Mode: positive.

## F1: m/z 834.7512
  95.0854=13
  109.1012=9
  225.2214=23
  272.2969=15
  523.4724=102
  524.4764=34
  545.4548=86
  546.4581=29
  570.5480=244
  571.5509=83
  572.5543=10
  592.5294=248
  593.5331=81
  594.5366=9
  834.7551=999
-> Best ion formula, uncertain: C52H100NO6+. A better scan would help confirm this. Retention time: 27.5 min.

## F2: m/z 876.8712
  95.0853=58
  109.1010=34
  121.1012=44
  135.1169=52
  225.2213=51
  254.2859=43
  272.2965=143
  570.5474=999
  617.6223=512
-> Small ions: 135.1169 C10H15+, 95.0853 C7H11+. No formula scored well. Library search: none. Retention time: 27.8 min.

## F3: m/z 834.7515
  95.0853=12 C7H11+
  109.1011=9
  225.2213=24 C15H29O+
  272.2966=15
  523.4715=103 C33H63O4+
  545.4546=82
  569.5399=9
  570.5474=227
  571.5497=11
  591.5237=9
  592.5289=204 C37H70NO4+
  593.5344=9
  834.7540=999 precursor
-> Best ion formula, uncertain: C52H100NO6+. A better scan would help confirm this. Retention time: 27.7 min.

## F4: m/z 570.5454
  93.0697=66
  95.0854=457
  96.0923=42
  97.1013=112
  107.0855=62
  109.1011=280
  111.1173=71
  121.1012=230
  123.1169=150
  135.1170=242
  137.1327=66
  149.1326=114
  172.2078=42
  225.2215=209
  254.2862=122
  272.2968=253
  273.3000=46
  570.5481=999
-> Small ions: 149.1326 C11H17+, 137.1327 C10H17+, 135.1170 C10H15+, 123.1169 C9H15+, 121.1012 C9H13+, 111.1173 C8H15+, 109.1011 C8H13+, 107.0855 C8H11+, 97.1013 C7H13+, 95.0854 C7H11+, 93.0697 C7H9+. No formula scored well. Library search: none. Retention time: 27.5 min.

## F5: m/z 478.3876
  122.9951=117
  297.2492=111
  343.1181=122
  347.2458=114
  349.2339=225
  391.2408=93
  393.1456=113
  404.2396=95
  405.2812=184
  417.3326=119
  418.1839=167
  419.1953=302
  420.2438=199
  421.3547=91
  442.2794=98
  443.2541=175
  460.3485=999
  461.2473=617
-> Best ion formula, uncertain: C29H52NO4+. Some main peaks are unassigned, so the spectrum may be mixed. Retention time: 27.1 min.

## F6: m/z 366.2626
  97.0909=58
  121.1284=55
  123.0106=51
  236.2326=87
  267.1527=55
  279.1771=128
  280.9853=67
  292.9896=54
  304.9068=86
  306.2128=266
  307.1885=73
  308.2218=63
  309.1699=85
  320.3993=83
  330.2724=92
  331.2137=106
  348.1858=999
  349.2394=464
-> Best ion formula, uncertain: C21H36NO4+. Some main peaks are unassigned, so the spectrum may be mixed. Retention time: 27.3 min.

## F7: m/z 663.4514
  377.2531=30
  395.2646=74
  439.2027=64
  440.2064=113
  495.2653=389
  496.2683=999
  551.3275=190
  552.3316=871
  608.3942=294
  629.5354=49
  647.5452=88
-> [M+H]+ of C42H63O4P, probably Tris(2,4-di-tert-butylphenyl)phosphate, CC(C)(C)c1ccc(OP(=O)(Oc2ccc(C(C)(C)C)cc2C(C)(C)C)Oc2ccc(C(C)(C)C)cc2C(C)(C)C)c(C(C)(C)C)c1. Retention time: 27.0 min.

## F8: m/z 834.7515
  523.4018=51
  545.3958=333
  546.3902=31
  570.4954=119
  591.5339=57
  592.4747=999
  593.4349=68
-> Best ion formula, uncertain: C52H100NO6+. A better scan would help confirm this. Retention time: 27.7 min.

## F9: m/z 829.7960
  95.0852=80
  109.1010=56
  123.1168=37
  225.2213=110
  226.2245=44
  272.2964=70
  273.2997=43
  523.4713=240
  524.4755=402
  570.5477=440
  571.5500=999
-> Small ions: 109.1010 C8H13+, 95.0852 C7H11+. No formula scored well. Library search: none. Retention time: 27.7 min.

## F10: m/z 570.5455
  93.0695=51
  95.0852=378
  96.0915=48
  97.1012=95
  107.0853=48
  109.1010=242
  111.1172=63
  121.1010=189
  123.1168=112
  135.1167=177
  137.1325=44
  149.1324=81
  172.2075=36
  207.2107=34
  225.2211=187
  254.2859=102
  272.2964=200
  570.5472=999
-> Small ions: 149.1324 C11H17+, 137.1325 C10H17+, 135.1167 C10H15+, 123.1168 C9H15+, 121.1010 C9H13+, 111.1172 C8H15+, 109.1010 C8H13+, 107.0853 C8H11+, 97.1012 C7H13+, 95.0852 C7H11+, 93.0695 C7H9+. No formula scored well. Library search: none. Retention time: 27.7 min.

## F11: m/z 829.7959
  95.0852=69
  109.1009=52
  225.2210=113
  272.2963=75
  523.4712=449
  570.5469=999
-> Small ions: 109.1009 C8H13+, 95.0852 C7H11+. No formula scored well. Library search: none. Retention time: 27.9 min.

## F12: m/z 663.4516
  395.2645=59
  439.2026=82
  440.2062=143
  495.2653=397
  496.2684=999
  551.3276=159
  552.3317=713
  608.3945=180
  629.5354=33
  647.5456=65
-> [M+H]+ of C42H63O4P, probably Tris(2,4-di-tert-butylphenyl)phosphate, CC(C)(C)c1ccc(OP(=O)(Oc2ccc(C(C)(C)C)cc2C(C)(C)C)Oc2ccc(C(C)(C)C)cc2C(C)(C)C)c(C(C)(C)C)c1. Retention time: 27.5 min.

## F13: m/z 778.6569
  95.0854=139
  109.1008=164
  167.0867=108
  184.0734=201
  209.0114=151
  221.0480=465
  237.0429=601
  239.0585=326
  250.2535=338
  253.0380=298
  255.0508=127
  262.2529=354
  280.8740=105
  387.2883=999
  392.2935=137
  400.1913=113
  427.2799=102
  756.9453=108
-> Small ions: 109.1008 C8H13+, 95.0854 C7H11+. No formula scored well. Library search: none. Retention time: 27.0 min.

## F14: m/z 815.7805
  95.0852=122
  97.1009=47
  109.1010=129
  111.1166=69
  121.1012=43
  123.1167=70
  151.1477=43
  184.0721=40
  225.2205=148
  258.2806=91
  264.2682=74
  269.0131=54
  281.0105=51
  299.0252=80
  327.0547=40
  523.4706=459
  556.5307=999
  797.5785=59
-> Small ions: 123.1167 C9H15+, 111.1166 C8H15+, 109.1010 C8H13+, 95.0852 C7H11+. No formula scored well. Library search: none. Retention time: 27.5 min.

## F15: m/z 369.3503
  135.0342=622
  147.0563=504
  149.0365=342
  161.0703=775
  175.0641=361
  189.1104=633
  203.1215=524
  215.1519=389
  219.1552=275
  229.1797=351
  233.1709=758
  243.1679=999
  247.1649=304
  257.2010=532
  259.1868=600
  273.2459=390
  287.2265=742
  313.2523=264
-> Composition C27H45+; not identified further. A better scan would help confirm this. Some main peaks are unassigned, so the spectrum may be mixed. Retention time: 27.8 min.

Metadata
Instrument: LTQ Velos ETD
Run type: pooled QC
Method: LC-MS/MS lipidomics, positive mode
Data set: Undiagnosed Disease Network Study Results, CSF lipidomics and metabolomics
